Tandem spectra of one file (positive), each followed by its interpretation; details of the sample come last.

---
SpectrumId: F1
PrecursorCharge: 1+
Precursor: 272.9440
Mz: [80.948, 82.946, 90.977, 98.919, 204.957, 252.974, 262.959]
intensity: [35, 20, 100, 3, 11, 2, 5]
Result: Reads as inorganic or metal-containing ion. Retention time: 67 s.

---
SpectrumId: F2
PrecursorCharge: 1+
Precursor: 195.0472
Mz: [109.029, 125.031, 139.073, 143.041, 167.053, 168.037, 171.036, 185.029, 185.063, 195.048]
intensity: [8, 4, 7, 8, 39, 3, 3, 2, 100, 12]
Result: Precursor loses CO to 167.053. Fragments with one fitting formula: 109.029 C6H5O2+. Formula: undetermined. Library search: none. Retention time: 71 s.

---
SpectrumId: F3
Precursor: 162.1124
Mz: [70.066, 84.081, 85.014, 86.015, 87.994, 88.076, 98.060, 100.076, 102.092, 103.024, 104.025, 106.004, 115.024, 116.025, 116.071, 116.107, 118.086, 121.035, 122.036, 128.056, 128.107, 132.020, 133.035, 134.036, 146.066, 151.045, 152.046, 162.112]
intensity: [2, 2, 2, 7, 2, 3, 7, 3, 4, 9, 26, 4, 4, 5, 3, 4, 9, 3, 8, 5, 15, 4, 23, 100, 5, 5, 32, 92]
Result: Composition C7H16NO3+; not identified further. This scan alone may not settle the call. Some main peaks are unassigned, so the spectrum may be mixed. Retention time: 72 s.

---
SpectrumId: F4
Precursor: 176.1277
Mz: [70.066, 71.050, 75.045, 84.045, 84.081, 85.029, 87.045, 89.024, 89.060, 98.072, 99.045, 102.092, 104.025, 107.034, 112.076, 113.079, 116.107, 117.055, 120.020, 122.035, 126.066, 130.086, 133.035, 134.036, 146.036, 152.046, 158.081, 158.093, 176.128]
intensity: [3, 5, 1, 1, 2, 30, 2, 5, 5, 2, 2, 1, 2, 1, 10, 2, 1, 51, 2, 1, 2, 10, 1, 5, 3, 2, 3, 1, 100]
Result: Composition C8H18NO3+; not identified further. This scan alone may not settle the call. Retention time: 74 s.
Peaks:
70.066 C4H8N+
71.050 C4H7O+
85.029 C4H5O2+
89.024 C3H5O3+
89.060 C4H9O2+
99.045 C5H7O2+
112.076 C6H10NO+
117.055 C5H9O3+
130.086 C6H12NO2+
176.128 C8H18NO3+ precursor

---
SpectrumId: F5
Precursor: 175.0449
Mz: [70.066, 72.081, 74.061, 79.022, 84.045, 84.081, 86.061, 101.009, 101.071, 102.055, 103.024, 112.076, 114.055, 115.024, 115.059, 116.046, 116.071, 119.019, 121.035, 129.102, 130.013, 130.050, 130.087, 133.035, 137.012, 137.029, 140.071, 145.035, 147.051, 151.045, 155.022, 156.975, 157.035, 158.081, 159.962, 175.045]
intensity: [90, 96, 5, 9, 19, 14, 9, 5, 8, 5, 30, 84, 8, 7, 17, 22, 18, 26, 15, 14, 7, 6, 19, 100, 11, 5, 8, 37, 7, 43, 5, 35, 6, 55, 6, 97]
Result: Precursor loses CH2O to 145.035, C2H2O to 133.035. Formula: undetermined. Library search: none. Retention time: 75 s.

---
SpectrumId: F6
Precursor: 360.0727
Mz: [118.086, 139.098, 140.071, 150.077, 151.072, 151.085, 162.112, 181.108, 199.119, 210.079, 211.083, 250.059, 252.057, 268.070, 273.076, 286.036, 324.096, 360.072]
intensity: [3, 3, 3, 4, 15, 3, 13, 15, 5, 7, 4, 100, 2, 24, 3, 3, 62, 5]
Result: Precursor loses HCl to 324.096. Formula: undetermined. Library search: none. Retention time: 75 s.

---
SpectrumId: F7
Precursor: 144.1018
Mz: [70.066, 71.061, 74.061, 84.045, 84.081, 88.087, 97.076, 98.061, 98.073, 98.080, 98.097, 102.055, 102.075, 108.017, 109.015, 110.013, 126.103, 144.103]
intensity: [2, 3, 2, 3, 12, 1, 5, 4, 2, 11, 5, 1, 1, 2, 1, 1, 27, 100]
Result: Composition C7H14NO2+; not identified further. Retention time: 76 s.

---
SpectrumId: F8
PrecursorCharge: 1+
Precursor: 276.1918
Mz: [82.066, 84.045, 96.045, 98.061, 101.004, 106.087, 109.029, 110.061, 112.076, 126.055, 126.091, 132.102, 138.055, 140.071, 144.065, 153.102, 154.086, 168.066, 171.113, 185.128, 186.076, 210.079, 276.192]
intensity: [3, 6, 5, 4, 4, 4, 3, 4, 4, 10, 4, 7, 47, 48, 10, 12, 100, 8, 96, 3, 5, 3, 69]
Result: Fragments with one fitting formula: 171.113 C8H15N2O2+, 154.086 C8H12NO2+, 144.065 C6H10NO3+, 140.071 C7H10NO2+, 132.102 C6H14NO2+, 84.045 C4H6NO+. Tentative formulas, best first: C12H26N3O4+ 0.32. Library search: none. Retention time: 83 s.

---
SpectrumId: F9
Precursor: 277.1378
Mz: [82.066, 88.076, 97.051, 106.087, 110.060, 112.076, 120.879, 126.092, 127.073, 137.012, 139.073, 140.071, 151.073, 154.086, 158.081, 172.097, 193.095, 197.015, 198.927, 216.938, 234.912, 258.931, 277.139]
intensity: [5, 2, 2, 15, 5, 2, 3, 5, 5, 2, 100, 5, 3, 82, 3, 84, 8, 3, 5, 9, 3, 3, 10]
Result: The ion at 139.073 would be the monomer if this is a proton-bound dimer. Fragments with one fitting formula: 154.086 C8H12NO2+, 110.060 C6H8NO+, 106.087 C4H12NO2+. Formula: undetermined. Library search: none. Retention time: 104 s.

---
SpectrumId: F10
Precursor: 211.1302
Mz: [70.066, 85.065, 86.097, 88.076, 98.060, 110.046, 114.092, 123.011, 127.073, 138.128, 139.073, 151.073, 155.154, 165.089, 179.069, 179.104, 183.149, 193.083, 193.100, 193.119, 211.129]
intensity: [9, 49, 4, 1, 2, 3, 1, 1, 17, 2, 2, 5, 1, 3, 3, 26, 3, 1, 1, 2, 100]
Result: Precursor loses CH4O to 179.104. Fragments with one fitting formula: 138.128 C9H16N+, 85.065 C5H9O+. Formula: undetermined. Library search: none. Retention time: 116 s.

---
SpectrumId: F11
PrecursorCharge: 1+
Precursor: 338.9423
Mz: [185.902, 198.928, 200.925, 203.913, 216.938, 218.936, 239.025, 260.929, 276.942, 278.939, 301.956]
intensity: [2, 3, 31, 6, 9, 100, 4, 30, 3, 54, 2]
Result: Reads as inorganic or metal-containing ion. Retention time: 128 s.

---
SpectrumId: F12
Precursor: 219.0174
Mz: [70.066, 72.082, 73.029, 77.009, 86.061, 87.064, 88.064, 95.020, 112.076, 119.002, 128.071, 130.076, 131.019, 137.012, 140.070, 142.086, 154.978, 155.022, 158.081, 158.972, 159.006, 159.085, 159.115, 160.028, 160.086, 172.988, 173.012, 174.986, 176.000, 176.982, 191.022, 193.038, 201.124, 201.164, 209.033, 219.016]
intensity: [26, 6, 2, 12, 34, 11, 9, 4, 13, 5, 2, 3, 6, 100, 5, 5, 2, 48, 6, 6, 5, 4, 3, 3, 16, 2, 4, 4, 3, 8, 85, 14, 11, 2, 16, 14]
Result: Precursor loses CO to 191.022. Fragments with one fitting formula: 86.061 C4H8NO+, 70.066 C4H8N+. Tentative formulas, best first: C7H8ClN2O4+ 0.09. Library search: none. Retention time: 134 s.

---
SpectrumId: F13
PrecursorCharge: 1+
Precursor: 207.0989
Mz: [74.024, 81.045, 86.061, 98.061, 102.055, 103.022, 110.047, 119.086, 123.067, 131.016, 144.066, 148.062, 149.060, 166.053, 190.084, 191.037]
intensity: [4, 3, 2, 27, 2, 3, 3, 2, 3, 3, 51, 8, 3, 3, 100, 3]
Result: Fragments with one fitting formula: 148.062 C6H6N5+, 144.066 C6H10NO3+, 98.061 C5H8NO+. Formula: undetermined. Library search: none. Retention time: 135 s.

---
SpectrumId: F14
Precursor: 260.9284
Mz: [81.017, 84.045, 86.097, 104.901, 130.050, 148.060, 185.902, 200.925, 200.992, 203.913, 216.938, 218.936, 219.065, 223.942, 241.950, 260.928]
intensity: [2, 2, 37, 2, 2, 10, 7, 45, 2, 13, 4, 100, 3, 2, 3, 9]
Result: Reads as inorganic or metal-containing ion. Retention time: 141 s.

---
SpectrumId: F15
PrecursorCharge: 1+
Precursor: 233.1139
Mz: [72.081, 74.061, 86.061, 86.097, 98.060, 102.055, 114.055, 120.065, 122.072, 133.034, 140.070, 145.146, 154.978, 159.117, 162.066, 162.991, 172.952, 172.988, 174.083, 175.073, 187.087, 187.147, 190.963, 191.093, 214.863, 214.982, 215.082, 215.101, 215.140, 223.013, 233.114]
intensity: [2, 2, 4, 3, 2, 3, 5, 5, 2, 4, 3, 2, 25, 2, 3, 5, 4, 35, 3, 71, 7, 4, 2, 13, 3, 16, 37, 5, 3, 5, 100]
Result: Ion formula probably C9H17N2O5+. This scan alone may not settle the call. Retention time: 147 s.

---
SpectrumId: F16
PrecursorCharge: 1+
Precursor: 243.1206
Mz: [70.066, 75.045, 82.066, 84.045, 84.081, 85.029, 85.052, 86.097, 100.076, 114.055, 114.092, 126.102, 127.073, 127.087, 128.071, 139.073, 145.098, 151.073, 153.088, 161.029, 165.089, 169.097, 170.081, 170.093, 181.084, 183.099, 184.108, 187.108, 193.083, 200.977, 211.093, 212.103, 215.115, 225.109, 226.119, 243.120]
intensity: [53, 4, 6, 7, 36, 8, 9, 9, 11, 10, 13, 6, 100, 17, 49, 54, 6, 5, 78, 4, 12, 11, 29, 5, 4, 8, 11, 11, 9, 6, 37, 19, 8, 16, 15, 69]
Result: Precursor loses H2O to 225.109. Fragments with one fitting formula: 127.087 C6H11N2O+, 126.102 C6H12N3+, 114.092 C6H12NO+, 100.076 C5H10NO+, 86.097 C5H12N+, 84.081 C5H10N+, 84.045 C4H6NO+, 82.066 C5H8N+, 70.066 C4H8N+. Tentative formulas, best first: C8H15N6O3+ 0.38. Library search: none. Retention time: 149 s.

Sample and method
Organism listed for the study: Streptomyces
Acquired on: Q Exactive
Extract: methanol
Study: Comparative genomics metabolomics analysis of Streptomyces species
Keywords: Clavulanic acid, Streptomyces, Microbial metabolomics
